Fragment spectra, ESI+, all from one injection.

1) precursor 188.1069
55.055  4% "C4H7+"
56.965  6%
60.045  2% "C2H6NO+"
69.070  3% "C5H9+"
70.065  4% "C4H8N+"
72.081  5% "C4H10N+"
81.034  2% "C5H5O+"
83.049  3% "C5H7O+"
84.045  2% "C4H6NO+"
84.081  3% "C5H10N+"
84.960  4%
86.097  10%
88.112  5%
100.076  45% "C5H10NO+"
101.060  13%
114.091  2%
118.086  3%
128.107  3%
139.051  2%
142.123  6%
142.159  4%
144.081  2% "C10H10N+"
145.134  3%
146.081  3%
168.055  3%
170.154  2%
174.149  3%
188.107  100% "C12H14NO+ precursor"
Which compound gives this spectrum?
Ion formula probably C12H14NO+. RT = 1.5 min

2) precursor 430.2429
70.065  12%
72.081  5%
84.081  3%
86.097  10%
88.039  100%
105.070  2%
116.071  2%
130.086  7%
142.086  5%
148.097  5%
160.097  17% "C7H14NO3+"
172.061  3%
187.108  3%
215.140  3%
217.120  3%
229.155  4%
304.192  3%
322.202  4%
340.213  2%
412.234  4% "C21H34NO7+"
430.244  60% "C21H36NO8+ precursor"
Identity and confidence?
Ion formula probably C21H36NO8+. The call may need more than this one scan. RT = 1.6 min

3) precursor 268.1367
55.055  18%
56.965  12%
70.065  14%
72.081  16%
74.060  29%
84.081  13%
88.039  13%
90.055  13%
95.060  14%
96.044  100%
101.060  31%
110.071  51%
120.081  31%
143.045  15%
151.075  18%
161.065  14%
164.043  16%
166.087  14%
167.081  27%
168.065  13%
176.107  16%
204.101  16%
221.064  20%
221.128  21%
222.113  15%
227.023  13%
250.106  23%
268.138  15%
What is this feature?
Small ions: 120.081 C8H10N+, 101.060 C5H9O2+, 95.060 C5H7N2+, 90.055 C3H8NO2+, 88.039 C3H6NO2+, 84.081 C5H10N+, 74.060 C3H8NO+, 72.081 C4H10N+, 70.065 C4H8N+, 55.055 C4H7+. RT = 1.2 min

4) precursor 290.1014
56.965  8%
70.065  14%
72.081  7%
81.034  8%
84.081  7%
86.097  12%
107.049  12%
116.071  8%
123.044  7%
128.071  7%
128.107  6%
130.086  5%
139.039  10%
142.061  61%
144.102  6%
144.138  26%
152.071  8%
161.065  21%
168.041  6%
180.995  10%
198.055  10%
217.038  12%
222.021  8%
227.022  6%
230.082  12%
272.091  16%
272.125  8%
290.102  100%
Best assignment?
Neutral losses: H2O to 272.091, C2H4O2 to 230.082. Small ions: 152.071 C8H10NO2+, 144.102 C7H14NO2+, 139.039 C7H7O3+, 128.071 C6H10NO2+, 123.044 C7H7O2+, 116.071 C5H10NO2+, 107.049 C7H7O+, 86.097 C5H12N+, 84.081 C5H10N+, 81.034 C5H5O+, 72.081 C4H10N+, 70.065 C4H8N+. RT = 1.3 min

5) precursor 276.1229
56.965  11%
70.065  21% "C4H8N+"
72.081  15% "C4H10N+"
81.034  47% "C5H5O+"
83.049  14% "C5H7O+"
84.081  20% "C5H10N+"
86.097  21% "C5H12N+"
111.044  29% "C6H7O2+"
120.081  19% "C8H10N+"
130.065  15% "C9H8N+"
132.081  19% "C9H10N+"
144.081  33% "C10H10N+"
159.092  56%
161.065  14%
170.060  13% "C11H8NO+"
188.071  42% "C11H10NO2+"
190.086  14% "C11H12NO2+"
202.086  12% "C12H12NO2+"
205.098  15%
218.082  33% "C12H12NO3+"
231.113  17%
234.952  76%
248.940  14%
257.967  12%
258.077  12%
258.110  19%
259.107  34%
276.123  100% "C15H18NO4+ precursor"
Annotation?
Ion formula probably C15H18NO4+. RT = 1.3 min

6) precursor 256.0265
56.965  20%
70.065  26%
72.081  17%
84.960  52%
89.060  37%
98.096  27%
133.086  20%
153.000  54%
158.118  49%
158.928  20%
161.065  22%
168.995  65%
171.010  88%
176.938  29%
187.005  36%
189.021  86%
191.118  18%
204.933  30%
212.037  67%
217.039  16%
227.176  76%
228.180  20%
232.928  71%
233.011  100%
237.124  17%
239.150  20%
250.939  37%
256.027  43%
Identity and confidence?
Neutral losses: CO2 to 212.037. Small ions: 70.065 C4H8N+. RT = 1.6 min

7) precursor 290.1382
56.965  9%
70.065  26% "C4H8N+"
72.081  10% "C4H10N+"
81.034  13% "C5H5O+"
84.081  10% "C5H10N+"
86.097  15% "C5H12N+"
107.049  10% "C7H7O+"
116.071  17% "C5H10NO2+"
123.044  16% "C7H7O2+"
128.071  10% "C6H10NO2+"
139.039  24% "C7H7O3+"
142.061  61%
144.102  11% "C7H14NO2+"
144.138  25%
152.071  10% "C8H10NO2+"
161.065  27%
168.041  8%
198.055  16%
212.071  8% "C13H10NO2+"
217.039  14%
227.022  8%
230.082  15% "C13H12NO3+"
244.096  9% "C14H14NO3+"
267.065  8%
272.092  26%
272.128  8% "C16H18NO3+"
273.123  8%
290.139  100% "C16H20NO4+ precursor"
Which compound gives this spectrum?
Ion formula probably C16H20NO4+. RT = 1.3 min

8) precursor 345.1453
56.050  8% "C3H6N+"
70.065  34% "C4H8N+"
72.081  30% "C4H10N+"
74.060  48% "C3H8NO+"
81.034  8% "C5H5O+"
84.081  36% "C5H10N+"
86.096  52% "C5H12N+"
87.044  60% "C4H7O2+"
89.060  61%
102.091  7% "C5H12NO+"
116.071  22% "C5H10NO2+"
119.049  7% "C8H7O+"
129.102  57% "C6H13N2O+"
133.086  31%
136.076  100% "C8H10NO+"
175.097  19% "C8H15O4+"
177.112  7%
182.081  6% "C9H12NO3+"
183.149  11%
186.113  15% "C9H16NO3+"
199.028  6%
199.181  10%
201.123  7%
217.039  24%
235.049  8%
283.175  17%
317.081  8%
345.148  20% "C18H21N2O5+ precursor"
Annotation?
[M+H]+ of C18H20N2O5; a weak lead is Tyr-Tyr, NC(Cc1ccc(O)cc1)C(=O)NC(Cc1ccc(O)cc1)C(=O)O or something close to it. Likely class: Carboxylic acids and derivatives. This scan alone may not settle the call. RT = 1.2 min.
Structure candidates for C18H20N2O5 [M+H]+, most likely first: Tyr-Tyr, NC(Cc1ccc(O)cc1)C(=O)NC(Cc1ccc(O)cc1)C(=O)O (0.54); not listed (0.46)

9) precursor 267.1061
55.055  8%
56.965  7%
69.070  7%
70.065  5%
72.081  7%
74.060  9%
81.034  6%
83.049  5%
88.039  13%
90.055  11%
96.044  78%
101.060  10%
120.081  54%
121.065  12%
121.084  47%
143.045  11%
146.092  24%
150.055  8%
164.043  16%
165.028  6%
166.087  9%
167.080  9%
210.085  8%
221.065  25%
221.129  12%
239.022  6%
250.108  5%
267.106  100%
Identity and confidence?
Neutral losses: C2H6O to 221.065. Small ions: 143.045 C5H7N2O3+, 121.065 C8H9O+, 101.060 C5H9O2+, 96.044 C5H6NO+, 90.055 C3H8NO2+, 88.039 C3H6NO2+, 83.049 C5H7O+, 81.034 C5H5O+, 74.060 C3H8NO+, 72.081 C4H10N+, 70.065 C4H8N+, 69.070 C5H9+, 55.055 C4H7+. RT = 1.3 min

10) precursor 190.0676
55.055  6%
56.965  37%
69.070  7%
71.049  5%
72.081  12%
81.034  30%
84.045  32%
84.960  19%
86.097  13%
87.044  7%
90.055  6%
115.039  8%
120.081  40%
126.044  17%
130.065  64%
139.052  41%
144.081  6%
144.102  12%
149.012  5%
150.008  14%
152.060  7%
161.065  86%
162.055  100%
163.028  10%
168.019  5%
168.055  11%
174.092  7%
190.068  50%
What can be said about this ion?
Small ions: 144.081 C10H10N+, 130.065 C9H8N+, 115.039 C5H7O3+, 90.055 C3H8NO2+. RT = 1.4 min

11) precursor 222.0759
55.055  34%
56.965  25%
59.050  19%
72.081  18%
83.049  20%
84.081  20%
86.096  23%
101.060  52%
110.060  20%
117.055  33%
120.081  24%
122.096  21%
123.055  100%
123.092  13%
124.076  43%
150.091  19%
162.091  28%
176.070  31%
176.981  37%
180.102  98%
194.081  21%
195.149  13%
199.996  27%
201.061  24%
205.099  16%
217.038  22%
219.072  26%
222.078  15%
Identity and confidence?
The ion is C11H12NO4+. This scan alone may not settle the call. RT = 1.2 min

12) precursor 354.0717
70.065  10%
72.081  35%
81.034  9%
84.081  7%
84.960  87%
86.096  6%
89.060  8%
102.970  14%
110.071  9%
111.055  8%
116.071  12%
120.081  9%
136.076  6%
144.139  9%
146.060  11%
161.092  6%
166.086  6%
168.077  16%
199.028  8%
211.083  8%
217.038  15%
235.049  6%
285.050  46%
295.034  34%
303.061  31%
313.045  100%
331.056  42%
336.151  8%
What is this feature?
Small ions: 144.139 C8H18NO+, 120.081 C8H10N+, 116.071 C5H10NO2+, 111.055 C5H7N2O+, 110.071 C5H8N3+, 89.060 C4H9O2+, 86.096 C5H12N+, 84.081 C5H10N+, 81.034 C5H5O+, 72.081 C4H10N+, 70.065 C4H8N+. RT = 1.2 min

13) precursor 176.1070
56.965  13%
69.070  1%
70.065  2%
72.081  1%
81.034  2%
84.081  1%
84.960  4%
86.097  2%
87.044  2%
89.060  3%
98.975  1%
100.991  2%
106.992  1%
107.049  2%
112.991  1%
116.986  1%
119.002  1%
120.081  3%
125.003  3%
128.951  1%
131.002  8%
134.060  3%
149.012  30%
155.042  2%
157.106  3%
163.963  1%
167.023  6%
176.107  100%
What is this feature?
The ion is C11H14NO+. Another ion of the same compound would help confirm this. RT = 1.5 min

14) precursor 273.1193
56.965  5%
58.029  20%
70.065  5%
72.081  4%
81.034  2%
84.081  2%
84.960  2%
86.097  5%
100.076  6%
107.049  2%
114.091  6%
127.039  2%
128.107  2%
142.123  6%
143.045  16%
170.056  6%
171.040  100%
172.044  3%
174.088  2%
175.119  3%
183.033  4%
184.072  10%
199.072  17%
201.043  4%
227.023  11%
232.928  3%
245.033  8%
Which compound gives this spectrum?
Small ions: 143.045 C5H7N2O3+, 142.123 C8H16NO+, 114.091 C6H12NO+, 100.076 C5H10NO+, 70.065 C4H8N+, 58.029 C2H4NO+. RT = 1.3 min

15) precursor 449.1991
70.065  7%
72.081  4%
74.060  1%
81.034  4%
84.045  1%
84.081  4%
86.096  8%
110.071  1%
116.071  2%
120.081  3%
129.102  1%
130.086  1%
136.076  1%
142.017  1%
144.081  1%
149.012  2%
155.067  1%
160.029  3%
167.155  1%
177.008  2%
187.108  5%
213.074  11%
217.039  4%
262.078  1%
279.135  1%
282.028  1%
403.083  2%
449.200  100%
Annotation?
Small ions: 167.155 C10H19N2+, 144.081 C10H10N+, 120.081 C8H10N+, 116.071 C5H10NO2+, 86.096 C5H12N+, 84.081 C5H10N+, 84.045 C4H6NO+, 81.034 C5H5O+, 74.060 C3H8NO+, 72.081 C4H10N+, 70.065 C4H8N+. RT = 1.5 min

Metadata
Organism: Homo sapiens
Instrument: Q Exactive
Study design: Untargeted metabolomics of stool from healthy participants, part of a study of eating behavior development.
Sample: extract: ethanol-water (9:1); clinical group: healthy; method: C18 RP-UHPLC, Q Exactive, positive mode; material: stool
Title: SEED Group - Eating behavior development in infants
Tags: Metabolomics
